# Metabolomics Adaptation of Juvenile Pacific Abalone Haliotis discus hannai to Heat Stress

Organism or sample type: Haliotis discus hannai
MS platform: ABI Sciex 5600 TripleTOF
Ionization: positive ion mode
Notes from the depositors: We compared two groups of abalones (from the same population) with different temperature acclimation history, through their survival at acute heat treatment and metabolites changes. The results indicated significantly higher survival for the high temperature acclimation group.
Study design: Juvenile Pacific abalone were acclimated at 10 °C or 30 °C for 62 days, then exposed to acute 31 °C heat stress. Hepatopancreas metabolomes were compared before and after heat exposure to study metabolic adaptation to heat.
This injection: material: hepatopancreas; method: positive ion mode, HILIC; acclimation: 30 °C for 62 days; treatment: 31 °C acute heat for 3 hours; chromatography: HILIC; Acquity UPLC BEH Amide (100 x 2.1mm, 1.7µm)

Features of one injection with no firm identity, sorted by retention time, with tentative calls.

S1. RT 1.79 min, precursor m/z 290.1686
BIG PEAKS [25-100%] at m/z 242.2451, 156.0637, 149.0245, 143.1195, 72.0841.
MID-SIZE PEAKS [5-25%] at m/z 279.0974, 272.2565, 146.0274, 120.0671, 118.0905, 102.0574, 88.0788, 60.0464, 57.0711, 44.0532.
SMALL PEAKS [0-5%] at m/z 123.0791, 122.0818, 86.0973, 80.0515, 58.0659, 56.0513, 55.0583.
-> C12H24N3O5+; most likely C12H23N3O5 as [M+H]+. No structure assigned. Much of the strong signal is not assigned to this ion.

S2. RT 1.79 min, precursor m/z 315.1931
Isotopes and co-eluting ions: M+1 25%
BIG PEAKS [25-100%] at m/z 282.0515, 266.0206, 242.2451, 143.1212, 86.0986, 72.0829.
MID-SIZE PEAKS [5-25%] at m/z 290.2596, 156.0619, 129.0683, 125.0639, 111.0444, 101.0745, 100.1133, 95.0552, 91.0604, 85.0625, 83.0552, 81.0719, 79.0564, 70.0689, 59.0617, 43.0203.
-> The ion is C20H27O3+. This ion alone may not settle the call. Much of the strong signal is not assigned to this ion.

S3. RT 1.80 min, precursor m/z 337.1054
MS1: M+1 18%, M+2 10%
BIG PEAKS [25-100%] at m/z 136.0638 [C5H6N5+].
MID-SIZE PEAKS [5-25%] at m/z 182.0862, 163.1145, 154.0898, 149.1051, 122.0741, 93.0722 [C7H9+], 81.0479.
SMALL PEAKS [0-5%] at m/z 264.0942 [C11H14N5OS+ (loss of C2H3NO2)], 159.1208, 145.1033, 114.0378 [C5H8NS+], 97.0646 [C6H9O+], 91.0578 [C4H11S+], 83.0898.
-> Ion formula probably C13H17N6O3S+. This scan alone may not settle the call. (p = 0.73).
Ranked candidates for C13H16N6O3S [M+H]+: Nc1ncnc2c1ncn2C1OC(C(=S)NC2CC2)C(O)C1O, p=24%; something else, p=76%

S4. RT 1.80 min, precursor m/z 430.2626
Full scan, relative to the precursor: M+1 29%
BIG PEAKS [25-100%] at m/z 242.1489 [C6H20N5O5+ (loss of C13H16O)], 171.1125, 143.1212, 86.0973 [C5H12N+].
MID-SIZE PEAKS [5-25%] at m/z 300.1926, 296.1935 [C10H26N5O5+ (loss of C9H10O)], 281.1436, 228.1352 [C10H18N3O3+], 227.0752, 226.0726, 216.1229, 203.1395, 201.0817, 199.1793, 189.1332, 187.1075, 185.1615, 159.1173 [C12H15+], 129.0539, 128.1138, 120.0887, 72.0853.
-> Ion formula probably C19H36N5O6+. The call may need more than this one scan. (p = 0.73)

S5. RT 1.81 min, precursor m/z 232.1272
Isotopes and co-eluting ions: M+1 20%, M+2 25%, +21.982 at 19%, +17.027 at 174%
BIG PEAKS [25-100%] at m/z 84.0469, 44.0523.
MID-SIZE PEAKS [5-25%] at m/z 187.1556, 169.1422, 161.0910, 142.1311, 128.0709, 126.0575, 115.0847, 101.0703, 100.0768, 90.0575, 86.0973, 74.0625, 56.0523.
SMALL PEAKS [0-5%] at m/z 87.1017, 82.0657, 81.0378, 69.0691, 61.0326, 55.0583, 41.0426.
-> Fragments with one fitting formula: 101.0703 C4H9N2O+.

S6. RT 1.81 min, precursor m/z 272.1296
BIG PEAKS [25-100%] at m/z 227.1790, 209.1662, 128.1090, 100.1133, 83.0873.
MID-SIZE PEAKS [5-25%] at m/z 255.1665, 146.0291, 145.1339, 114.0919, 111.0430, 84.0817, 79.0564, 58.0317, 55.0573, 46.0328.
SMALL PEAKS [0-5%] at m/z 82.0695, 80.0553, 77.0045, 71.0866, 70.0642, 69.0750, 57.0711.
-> Fragments with one fitting formula: 100.1133 C6H14N+, 84.0817 C5H10N+, 83.0873 C6H11+, 79.0564 C6H7+.

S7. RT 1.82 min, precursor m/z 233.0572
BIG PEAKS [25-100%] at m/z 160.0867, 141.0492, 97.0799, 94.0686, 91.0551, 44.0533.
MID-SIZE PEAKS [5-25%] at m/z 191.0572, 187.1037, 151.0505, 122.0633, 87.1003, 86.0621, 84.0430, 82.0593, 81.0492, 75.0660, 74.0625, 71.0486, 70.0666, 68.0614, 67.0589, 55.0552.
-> Fragments with one fitting formula: 91.0551 C7H7+, 86.0621 C4H8NO+, 55.0552 C4H7+. Often a marker: 91.0551 (benzyl or tropylium); isomers are possible.

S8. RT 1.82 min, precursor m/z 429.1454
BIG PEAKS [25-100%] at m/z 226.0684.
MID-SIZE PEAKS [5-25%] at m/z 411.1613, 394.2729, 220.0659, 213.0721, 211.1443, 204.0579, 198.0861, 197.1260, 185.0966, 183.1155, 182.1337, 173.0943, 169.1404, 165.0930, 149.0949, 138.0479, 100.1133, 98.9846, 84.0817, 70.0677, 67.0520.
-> Precursor loses C8H13NO5 to 226.0684. Fragments with one fitting formula: 100.1133 C6H14N+, 84.0817 C5H10N+.

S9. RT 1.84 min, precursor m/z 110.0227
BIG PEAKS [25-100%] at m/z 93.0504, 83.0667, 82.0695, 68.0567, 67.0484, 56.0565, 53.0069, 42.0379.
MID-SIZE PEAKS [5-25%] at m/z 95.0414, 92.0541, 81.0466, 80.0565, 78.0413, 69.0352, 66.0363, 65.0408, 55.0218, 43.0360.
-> Unassigned.

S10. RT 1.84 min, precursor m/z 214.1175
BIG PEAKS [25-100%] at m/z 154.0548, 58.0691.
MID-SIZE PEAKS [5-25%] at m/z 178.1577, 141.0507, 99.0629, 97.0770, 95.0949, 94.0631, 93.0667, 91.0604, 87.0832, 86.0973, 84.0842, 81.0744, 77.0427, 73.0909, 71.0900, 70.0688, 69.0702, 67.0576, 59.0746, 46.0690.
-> Fragments with one fitting formula: 86.0973 C5H12N+, 69.0702 C5H9+.

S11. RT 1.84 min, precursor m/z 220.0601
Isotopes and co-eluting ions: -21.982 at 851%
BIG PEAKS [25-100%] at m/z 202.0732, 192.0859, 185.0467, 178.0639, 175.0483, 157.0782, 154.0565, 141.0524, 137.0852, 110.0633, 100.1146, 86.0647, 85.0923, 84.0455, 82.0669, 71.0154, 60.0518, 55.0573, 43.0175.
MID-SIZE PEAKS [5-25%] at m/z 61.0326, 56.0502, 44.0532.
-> Fragments with one fitting formula: 84.0455 C4H6NO+, 82.0669 C5H8N+, 56.0502 C3H6N+, 43.0175 C2H3O+. Often a marker: 84.0455 (glutamate or glutamine fragment); isomers are possible.

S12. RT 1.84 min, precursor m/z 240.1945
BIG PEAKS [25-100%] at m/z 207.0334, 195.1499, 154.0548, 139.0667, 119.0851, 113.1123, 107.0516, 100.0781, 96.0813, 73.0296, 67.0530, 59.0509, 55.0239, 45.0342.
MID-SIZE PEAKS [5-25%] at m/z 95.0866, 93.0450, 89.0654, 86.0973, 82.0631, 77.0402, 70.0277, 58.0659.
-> Fragments with one fitting formula: 95.0866 C7H11+, 86.0973 C5H12N+, 59.0509 C3H7O+, 58.0659 C3H8N+, 45.0342 C2H5O+. Often a marker: 86.0973 (leucine or isoleucine immonium); isomers are possible.

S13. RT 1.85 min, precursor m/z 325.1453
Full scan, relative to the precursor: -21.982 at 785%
BIG PEAKS [25-100%] at m/z 265.1250, 223.9792, 198.1512 [C11H20NO2+ (loss of CH2N3NaO3)], 181.1487, 173.1293 [C8H17N2O2+ (loss of C4H5N2NaO3)], 137.0819, 134.0794, 133.1033 [C10H13+ (loss of C2H9N4NaO5)], 120.0701, 116.0833 [C4H10N3O+], 114.0918 [C6H12NO+], 111.0710, 110.0589 [C4H9NNaO+], 107.0821 [C3H11N2O2+], 87.0583, 86.0999, 85.0469, 84.0468, 83.0475 [C3H8NaO+], 81.0757, 79.0551 [C6H7+], 69.0749.
-> C12H22N4NaO5+; most likely C12H22N4O5 as [M+Na]+. No structure assigned. This ion alone may not settle the call. (p = 0.90)

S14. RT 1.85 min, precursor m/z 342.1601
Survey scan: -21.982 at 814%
BIG PEAKS [25-100%] at m/z 198.1512 [C11H20NO2+ (loss of C2H5N2NaO4)], 180.1363, 171.0775 [C7H11N2O3+ (loss of C6H14NNaO3)], 170.1560 [C10H20NO+ (loss of C3H5N2NaO5)], 162.0930 [C10H12NO+ (loss of C3H13N2NaO5)], 139.0899, 138.0824, 136.0670, 135.1163, 128.1089 [C7H14NO+], 121.0669 [C8H9O+], 120.0840, 118.1179, 91.0550 [C7H7+], 83.0846 [C6H11+], 81.0732.
MID-SIZE PEAKS [5-25%] at m/z 134.0696 [C5H9N3Na+], 130.0888 [C6H12NO2+], 127.0360, 126.0574 [C6H8NO2+], 122.0616 [C7H8NO+], 95.0633.
-> [M+Na]+ of C13H25N3O6; a weak lead is Ser-Thr-Ile, CCC(C)C(NC(=O)C(NC(=O)C(N)CO)C(C)O)C(=O)O or something close to it. Likely class: Polypeptides. This ion alone may not settle the call. (p = 0.51)

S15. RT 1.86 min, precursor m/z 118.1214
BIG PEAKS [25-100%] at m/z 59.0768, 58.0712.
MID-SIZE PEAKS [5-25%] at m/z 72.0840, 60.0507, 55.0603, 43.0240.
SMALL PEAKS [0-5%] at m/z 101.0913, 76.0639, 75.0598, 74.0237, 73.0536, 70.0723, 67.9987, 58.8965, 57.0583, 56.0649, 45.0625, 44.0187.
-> Ion formula probably C6H16NO+. Much of the strong signal is not assigned to this ion.

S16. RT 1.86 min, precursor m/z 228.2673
BIG PEAKS [25-100%] at m/z 101.1182, 100.1117 [C6H14N+ (loss of C9H20)], 55.0551 [C4H7+ (loss of C11H27N)].
MID-SIZE PEAKS [5-25%] at m/z 228.2644, 157.0411, 84.0931, 83.0884, 60.0844, 56.0607.
SMALL PEAKS [0-5%] at m/z 102.0927.
-> Ion formula probably C15H34N+. (p = 0.86)

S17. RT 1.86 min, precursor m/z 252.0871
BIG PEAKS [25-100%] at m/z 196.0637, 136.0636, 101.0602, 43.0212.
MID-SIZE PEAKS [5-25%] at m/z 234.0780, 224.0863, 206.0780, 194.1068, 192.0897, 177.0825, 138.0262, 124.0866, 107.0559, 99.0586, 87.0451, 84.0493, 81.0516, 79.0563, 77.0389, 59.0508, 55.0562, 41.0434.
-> Precursor loses H2O to 234.0780. Fragments with one fitting formula: 87.0451 C4H7O2+, 79.0563 C6H7+, 59.0508 C3H7O+, 55.0562 C4H7+.

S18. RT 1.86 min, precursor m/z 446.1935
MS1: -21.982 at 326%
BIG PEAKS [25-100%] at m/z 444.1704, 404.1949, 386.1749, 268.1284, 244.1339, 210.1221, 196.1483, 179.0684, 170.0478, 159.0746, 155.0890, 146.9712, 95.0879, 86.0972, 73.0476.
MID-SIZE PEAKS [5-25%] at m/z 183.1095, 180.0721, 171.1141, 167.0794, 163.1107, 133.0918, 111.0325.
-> Precursor loses C2H4O2 to 386.1749. Fragments with one fitting formula: 86.0972 C5H12N+. Often a marker: 86.0972 (leucine or isoleucine immonium); isomers are possible.

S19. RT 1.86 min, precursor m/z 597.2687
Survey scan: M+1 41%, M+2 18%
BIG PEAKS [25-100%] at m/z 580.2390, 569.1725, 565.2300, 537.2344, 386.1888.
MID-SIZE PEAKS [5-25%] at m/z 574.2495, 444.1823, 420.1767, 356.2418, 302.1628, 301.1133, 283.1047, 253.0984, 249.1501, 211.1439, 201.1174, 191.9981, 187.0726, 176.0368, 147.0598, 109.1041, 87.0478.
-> Candidate ion formulas, none certain: C34H37N4O6+, score 0.18.

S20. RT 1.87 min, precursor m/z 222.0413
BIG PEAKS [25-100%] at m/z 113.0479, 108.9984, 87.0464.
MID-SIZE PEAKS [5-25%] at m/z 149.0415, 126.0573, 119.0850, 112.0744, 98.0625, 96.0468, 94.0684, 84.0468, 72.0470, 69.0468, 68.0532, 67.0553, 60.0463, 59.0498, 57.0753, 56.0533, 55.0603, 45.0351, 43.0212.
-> Fragments with one fitting formula: 126.0573 C6H8NO2+, 69.0468 C3H5N2+, 60.0463 C2H6NO+.

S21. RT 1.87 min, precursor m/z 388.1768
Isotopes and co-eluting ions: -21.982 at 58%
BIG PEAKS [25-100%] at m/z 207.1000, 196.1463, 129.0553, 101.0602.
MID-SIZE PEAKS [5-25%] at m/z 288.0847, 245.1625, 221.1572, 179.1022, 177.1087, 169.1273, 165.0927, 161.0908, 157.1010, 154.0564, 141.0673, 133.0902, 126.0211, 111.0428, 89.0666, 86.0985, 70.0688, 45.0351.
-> Fragments with one fitting formula: 86.0985 C5H12N+, 45.0351 C2H5O+.

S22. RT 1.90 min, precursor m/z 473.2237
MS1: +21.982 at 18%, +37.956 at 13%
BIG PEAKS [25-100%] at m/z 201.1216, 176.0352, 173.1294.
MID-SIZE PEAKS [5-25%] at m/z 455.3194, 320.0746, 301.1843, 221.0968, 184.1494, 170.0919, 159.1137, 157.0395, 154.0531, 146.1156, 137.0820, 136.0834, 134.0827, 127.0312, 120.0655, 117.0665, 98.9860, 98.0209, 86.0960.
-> Fragments with one fitting formula: 120.0655 C4H10NO3+, 86.0960 C5H12N+.
